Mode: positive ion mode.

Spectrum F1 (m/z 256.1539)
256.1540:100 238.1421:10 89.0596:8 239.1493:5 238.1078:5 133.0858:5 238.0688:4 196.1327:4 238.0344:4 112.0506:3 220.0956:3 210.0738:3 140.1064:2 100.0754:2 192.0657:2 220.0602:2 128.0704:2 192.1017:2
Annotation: Tentative composition C13H22NO4+. Retention 1.0 min.
Peak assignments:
m/z 89.0596 C4H9O2+ loss of C9H13NO2
m/z 100.0754 C5H10NO+ loss of C8H12O3
m/z 128.0704 C6H10NO2+ loss of C7H12O2
m/z 140.1064 C8H14NO+ loss of C5H8O3
m/z 192.1017 C11H14NO2+ loss of C2H8O2
m/z 196.1327 C11H18NO2+ loss of C2H4O2
m/z 256.1540 C13H22NO4+ (precursor)

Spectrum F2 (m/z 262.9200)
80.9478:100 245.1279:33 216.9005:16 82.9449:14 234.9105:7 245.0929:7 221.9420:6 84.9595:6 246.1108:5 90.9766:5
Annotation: Reads as inorganic or metal-containing ion. This scan alone may not settle the call. Retention 0.6 min.

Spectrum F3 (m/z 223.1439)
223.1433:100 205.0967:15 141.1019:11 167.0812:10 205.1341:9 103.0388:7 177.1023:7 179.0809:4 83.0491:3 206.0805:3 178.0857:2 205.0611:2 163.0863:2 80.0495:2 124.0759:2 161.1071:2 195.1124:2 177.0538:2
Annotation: The ion is C12H19N2O2+. Retention 1.4 min.
Peak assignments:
m/z 80.0495 C5H6N+ loss of C7H13NO2
m/z 83.0491 C5H7O+ loss of C7H12N2O
m/z 124.0759 C7H10NO+ loss of C5H9NO
m/z 141.1019 C7H13N2O+ loss of C5H6O
m/z 161.1071 C10H13N2+ loss of C2H6O2
m/z 163.0863 C9H11N2O+ loss of C3H8O
m/z 167.0812 C8H11N2O2+ loss of C4H8
m/z 177.1023 C10H13N2O+ loss of C2H6O
m/z 178.0857 C10H12NO2+ loss of C2H7N
m/z 179.0809 C9H11N2O2+ loss of C3H8
m/z 195.1124 C10H15N2O2+ loss of C2H4
m/z 205.1341 C12H17N2O+ loss of H2O
m/z 223.1433 C12H19N2O2+ (precursor)

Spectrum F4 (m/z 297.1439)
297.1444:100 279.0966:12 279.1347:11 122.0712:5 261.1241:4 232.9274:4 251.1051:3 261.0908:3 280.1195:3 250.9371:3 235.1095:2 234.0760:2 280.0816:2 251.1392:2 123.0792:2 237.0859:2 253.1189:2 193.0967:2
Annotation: Tentative composition C14H21N2O5+. This ion alone may not settle the call. Retention 1.0 min.

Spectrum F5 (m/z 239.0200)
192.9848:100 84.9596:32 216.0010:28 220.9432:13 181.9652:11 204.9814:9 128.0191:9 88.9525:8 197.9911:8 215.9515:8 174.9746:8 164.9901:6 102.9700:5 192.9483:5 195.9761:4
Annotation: Reads as inorganic or metal-containing ion. Retention 0.6 min.

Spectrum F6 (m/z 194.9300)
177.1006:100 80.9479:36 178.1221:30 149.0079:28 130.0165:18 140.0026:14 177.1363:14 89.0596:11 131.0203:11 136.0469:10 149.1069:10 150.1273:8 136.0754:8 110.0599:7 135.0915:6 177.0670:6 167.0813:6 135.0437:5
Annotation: Not annotated. Retention 0.6 min.

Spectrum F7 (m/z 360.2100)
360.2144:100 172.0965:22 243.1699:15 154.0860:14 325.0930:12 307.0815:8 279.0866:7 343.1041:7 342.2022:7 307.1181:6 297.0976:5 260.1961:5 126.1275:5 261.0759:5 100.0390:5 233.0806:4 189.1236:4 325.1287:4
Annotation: Small ions: 154.0860 C8H12NO2+, 126.1275 C8H16N+, 100.0390 C4H6NO2+. Retention 1.2 min.

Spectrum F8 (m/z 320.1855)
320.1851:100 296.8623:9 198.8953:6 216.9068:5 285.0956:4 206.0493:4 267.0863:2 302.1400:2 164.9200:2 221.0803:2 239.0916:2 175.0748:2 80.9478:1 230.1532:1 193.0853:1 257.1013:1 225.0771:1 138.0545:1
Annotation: Tentative composition C18H26NO4+. This scan alone may not settle the call. Retention 0.8 min.
